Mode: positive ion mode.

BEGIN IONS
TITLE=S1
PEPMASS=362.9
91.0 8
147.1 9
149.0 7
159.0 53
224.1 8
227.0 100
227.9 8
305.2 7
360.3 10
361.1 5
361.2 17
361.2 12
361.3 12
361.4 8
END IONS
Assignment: Likely inorganic or metal-containing ion. RT 576 s.

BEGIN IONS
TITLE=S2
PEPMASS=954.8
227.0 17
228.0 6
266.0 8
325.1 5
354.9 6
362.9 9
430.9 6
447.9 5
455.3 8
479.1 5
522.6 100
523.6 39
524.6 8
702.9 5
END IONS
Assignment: Best ion formula, uncertain: C62H100NO6+. RT 661 s.

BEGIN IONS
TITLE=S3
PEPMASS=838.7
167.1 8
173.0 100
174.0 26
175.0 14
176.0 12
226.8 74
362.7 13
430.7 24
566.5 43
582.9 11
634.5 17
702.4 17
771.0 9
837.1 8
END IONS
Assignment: Best ion formula, uncertain: C53H92NO6+. RT 717 s.

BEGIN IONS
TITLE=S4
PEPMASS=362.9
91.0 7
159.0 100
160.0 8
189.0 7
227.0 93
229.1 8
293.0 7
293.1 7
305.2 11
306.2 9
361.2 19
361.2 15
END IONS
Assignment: Likely inorganic or metal-containing ion. RT 734 s.

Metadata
Species: Cyanobacteria
Instrument: maXis
Preparation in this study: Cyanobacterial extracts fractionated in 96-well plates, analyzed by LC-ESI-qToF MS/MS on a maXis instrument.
This injection: method: LC-ESI-qToF MS/MS, maXis
Study: Cyanobacteria
